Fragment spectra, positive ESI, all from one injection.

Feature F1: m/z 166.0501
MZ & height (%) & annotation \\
95.0493 & 11 & C6H7O+ (loss of C2HNO2) \\
103.0545 & 2 &  \\
108.0445 & 2 & C6H6NO+ (loss of C2H2O2) \\
110.0603 & 12 & C6H8NO+ (loss of C2O2) \\
120.0810 & 34 &  \\
122.0602 & 6 & C7H8NO+ (loss of CO2) \\
123.0441 & 4 & C7H7O2+ (loss of HNCO) \\
138.0551 & 6 & C7H8NO2+ (loss of CO) \\
151.0267 & 6 & C7H5NO3+• \\
166.0502 & 100 & C8H8NO3+ precursor \\
ID: C8H8NO3+; most likely C8H7NO3 as [M+H]+. No structure assigned. Retention 5.5 min.
Possible structures for C8H7NO3 [M+H]+ (probability): Coixol, COc1ccc2nc(O)oc2c1, p=0.46; 5-methoxy-3H-1,3-benzoxazol-2-one, COc1ccc2oc(=O)[nH]c2c1, p=0.11; other, p=0.43

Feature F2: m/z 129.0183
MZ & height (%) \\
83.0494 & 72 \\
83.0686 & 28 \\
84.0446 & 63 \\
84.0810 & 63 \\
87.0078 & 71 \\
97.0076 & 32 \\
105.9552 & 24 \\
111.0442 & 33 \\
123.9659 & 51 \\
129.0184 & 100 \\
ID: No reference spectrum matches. No confident formula. Precursor loses C2H2O to 87.0078. By mass alone: 87.0078 C3H3O3+. Retention 5.6 min.

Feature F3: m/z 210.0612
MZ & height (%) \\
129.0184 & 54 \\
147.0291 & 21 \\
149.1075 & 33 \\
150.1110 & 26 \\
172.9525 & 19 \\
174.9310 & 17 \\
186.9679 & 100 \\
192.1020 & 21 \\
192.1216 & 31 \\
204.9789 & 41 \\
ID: Ion formula C6H12NO7+; adduct and structure open. This scan alone may not settle the call. Some main peaks are unassigned, so the spectrum may be mixed. Retention 5.7 min.

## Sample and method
Source: Penicillium
MS platform: Q Exactive
Study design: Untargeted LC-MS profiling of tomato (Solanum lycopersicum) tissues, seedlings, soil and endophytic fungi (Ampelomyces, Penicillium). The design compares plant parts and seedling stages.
Sample metadata: extract: methanol-water (1:1); method: Scherzo column, positive ESI, Q Exactive; time: 24 h; material: fungal Mycelia
Data set: Tomato Endophyte Positive Mode
Tags: Tomato, Endophyte
Accession: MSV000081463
